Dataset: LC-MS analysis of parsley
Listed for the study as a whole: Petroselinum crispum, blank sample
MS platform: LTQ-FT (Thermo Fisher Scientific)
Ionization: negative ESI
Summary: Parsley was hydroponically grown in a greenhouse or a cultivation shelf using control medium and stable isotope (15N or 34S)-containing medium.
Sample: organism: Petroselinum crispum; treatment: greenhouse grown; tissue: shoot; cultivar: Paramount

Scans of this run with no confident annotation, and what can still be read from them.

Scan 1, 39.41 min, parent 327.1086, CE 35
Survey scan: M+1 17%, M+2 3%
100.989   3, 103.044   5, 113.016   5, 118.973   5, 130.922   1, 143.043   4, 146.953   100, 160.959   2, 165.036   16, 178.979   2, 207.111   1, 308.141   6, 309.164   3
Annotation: Ion formula probably C15H19O8-. This scan alone may not settle the call. Some main peaks are unassigned, so the spectrum may be mixed.

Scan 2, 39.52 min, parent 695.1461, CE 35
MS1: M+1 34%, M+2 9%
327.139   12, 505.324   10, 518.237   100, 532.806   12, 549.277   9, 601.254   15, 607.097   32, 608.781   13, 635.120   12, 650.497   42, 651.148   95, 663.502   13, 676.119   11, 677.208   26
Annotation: Ion formula probably C30H31O19-. Some main peaks are unassigned, so the spectrum may be mixed.

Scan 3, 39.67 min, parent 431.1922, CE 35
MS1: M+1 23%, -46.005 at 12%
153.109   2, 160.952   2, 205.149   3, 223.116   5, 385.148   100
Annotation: Ion formula probably C20H31O10-. This scan alone may not settle the call.

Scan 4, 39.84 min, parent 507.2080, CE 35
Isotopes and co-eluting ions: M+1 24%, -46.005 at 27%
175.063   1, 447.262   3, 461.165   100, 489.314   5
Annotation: Ion formula probably C22H35O13-. This ion alone may not settle the call. Confidence 0.73.

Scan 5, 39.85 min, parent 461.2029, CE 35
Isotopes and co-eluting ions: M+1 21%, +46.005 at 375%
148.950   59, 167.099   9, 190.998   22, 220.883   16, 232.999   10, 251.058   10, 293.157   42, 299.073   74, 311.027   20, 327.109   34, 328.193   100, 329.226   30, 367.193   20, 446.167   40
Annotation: Ion formula probably C21H33O11-. This scan alone may not settle the call. Some main peaks are unassigned, so the spectrum may be mixed.

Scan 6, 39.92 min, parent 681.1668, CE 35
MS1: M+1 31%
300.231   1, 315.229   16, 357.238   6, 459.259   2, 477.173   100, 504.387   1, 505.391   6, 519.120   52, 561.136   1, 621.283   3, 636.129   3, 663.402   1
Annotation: Ion formula probably C30H33O18-. This scan alone may not settle the call.

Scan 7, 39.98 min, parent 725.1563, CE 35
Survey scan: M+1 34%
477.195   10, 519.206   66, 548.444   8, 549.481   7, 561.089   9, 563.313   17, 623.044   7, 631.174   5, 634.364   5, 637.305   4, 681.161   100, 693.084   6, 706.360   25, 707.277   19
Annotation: Ion formula probably C31H33O20-.

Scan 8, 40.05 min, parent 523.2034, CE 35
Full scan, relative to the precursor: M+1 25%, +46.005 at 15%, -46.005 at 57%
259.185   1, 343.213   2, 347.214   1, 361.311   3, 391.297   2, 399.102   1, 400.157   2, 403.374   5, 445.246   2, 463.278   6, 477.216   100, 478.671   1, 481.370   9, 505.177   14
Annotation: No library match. Candidate ion formulas, none certain: C30H30F3N2OS-, score 0.41.

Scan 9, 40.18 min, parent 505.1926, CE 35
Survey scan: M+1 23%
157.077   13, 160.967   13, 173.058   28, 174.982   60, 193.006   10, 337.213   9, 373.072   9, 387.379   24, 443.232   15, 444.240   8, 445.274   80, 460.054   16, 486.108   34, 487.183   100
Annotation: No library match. No confident formula. Mass differences fit H2O to 487.183.

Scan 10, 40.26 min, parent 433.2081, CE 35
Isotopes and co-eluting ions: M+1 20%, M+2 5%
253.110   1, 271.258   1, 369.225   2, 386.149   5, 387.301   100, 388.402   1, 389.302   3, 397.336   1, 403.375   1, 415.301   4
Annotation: Ion formula probably C20H33O10-. This scan alone may not settle the call. Some main peaks are unassigned, so the spectrum may be mixed.

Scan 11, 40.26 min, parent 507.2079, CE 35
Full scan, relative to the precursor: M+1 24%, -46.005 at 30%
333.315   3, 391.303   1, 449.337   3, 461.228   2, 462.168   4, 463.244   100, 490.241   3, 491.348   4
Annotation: Ion formula probably C22H35O13-. This ion alone may not settle the call. Some main peaks are unassigned, so the spectrum may be mixed.

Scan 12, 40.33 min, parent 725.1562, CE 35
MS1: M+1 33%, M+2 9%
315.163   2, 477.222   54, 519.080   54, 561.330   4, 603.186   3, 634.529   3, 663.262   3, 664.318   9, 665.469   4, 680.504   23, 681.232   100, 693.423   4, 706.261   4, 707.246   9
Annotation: Ion formula probably C31H33O20-. This scan alone may not settle the call. Some main peaks are unassigned, so the spectrum may be mixed.

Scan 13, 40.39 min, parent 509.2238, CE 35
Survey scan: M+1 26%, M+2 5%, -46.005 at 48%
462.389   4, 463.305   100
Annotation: Ion formula probably C22H37O13-. This scan alone may not settle the call. Some main peaks are unassigned, so the spectrum may be mixed.

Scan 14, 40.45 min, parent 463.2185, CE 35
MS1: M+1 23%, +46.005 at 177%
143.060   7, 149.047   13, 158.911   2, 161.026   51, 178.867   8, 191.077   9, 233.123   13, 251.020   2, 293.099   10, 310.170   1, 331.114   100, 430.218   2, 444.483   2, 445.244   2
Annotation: Ion formula probably C21H35O11-. This ion alone may not settle the call. Some main peaks are unassigned, so the spectrum may be mixed.

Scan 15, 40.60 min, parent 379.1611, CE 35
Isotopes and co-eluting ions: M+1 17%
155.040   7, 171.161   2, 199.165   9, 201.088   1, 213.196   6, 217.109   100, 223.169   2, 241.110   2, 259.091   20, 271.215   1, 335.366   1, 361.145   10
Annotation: Ion formula probably C16H27O10-.

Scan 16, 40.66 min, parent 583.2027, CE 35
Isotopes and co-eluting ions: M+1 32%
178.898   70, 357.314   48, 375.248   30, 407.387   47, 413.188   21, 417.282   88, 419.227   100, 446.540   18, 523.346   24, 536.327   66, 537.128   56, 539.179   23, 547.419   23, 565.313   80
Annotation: Ion formula probably C27H35O14-. This scan alone may not settle the call. Some main peaks are unassigned, so the spectrum may be mixed.

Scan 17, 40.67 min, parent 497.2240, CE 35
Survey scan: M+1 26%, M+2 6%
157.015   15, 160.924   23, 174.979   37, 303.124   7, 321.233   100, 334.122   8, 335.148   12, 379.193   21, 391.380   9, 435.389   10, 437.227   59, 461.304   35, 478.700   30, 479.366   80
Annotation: Ion formula probably C21H37O13-. This scan alone may not settle the call. Some main peaks are unassigned, so the spectrum may be mixed.

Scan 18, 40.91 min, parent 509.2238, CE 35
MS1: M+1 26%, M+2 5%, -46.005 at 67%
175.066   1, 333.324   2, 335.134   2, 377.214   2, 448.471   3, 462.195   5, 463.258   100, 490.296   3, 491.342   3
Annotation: Ion formula probably C22H37O13-. This ion alone may not settle the call. Some main peaks are unassigned, so the spectrum may be mixed.

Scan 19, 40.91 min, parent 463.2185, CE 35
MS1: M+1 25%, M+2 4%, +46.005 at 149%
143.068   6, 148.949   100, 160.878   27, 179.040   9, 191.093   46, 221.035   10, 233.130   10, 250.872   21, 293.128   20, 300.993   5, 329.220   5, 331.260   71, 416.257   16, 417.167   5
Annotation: Ion formula probably C21H35O11-. This scan alone may not settle the call. Some main peaks are unassigned, so the spectrum may be mixed.

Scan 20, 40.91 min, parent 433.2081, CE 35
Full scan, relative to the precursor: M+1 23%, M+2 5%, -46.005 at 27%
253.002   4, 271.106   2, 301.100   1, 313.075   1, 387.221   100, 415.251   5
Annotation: Composition C20H33O10-; not identified further. This scan alone may not settle the call. Some main peaks are unassigned, so the spectrum may be mixed.

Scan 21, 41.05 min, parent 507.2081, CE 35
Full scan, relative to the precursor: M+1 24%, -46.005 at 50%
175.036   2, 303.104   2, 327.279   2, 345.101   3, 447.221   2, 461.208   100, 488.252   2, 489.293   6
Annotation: Ion formula probably C22H35O13-. This ion alone may not settle the call.

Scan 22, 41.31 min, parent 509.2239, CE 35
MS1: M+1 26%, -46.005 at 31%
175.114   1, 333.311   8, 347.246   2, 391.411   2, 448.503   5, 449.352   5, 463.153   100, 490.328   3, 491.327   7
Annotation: Ion formula probably C22H37O13-. This scan alone may not settle the call. Some main peaks are unassigned, so the spectrum may be mixed.

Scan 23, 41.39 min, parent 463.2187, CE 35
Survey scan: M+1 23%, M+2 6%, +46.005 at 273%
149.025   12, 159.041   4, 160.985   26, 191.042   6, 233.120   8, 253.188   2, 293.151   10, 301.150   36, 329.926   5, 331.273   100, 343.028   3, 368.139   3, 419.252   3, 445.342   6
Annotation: Ion formula probably C21H35O11-. This scan alone may not settle the call. Some main peaks are unassigned, so the spectrum may be mixed.

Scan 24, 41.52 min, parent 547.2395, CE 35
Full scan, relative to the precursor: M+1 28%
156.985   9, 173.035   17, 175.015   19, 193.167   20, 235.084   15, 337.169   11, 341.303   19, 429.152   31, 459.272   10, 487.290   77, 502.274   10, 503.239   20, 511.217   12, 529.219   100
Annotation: Ion formula probably C25H39O13-. This scan alone may not settle the call. Some main peaks are unassigned, so the spectrum may be mixed.

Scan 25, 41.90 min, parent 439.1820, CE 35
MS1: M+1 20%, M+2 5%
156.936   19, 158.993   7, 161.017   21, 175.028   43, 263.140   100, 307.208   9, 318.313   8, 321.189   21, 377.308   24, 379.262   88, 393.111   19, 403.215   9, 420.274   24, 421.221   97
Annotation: Ion formula probably C18H31O12-. Some main peaks are unassigned, so the spectrum may be mixed.

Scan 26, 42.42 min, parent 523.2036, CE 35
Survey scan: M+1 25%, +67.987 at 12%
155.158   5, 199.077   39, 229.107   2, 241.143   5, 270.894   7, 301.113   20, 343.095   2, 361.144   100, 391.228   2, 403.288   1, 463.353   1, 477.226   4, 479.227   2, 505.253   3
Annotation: Ion formula probably C22H35O14-. Some main peaks are unassigned, so the spectrum may be mixed.

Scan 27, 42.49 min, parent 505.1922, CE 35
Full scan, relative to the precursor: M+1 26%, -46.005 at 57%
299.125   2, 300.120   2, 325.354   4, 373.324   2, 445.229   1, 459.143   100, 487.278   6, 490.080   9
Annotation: Ion formula probably C22H33O13-. This scan alone may not settle the call. Some main peaks are unassigned, so the spectrum may be mixed.

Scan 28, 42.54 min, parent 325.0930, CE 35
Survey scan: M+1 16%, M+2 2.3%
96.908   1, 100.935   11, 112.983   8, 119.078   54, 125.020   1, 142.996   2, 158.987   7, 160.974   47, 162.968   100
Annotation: Ion formula probably C15H17O8-. This ion alone may not settle the call. Some main peaks are unassigned, so the spectrum may be mixed.

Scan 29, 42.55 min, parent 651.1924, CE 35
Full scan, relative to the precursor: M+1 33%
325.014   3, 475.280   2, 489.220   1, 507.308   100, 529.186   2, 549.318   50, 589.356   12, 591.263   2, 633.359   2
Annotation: Ion formula probably C30H35O16-. Some main peaks are unassigned, so the spectrum may be mixed.
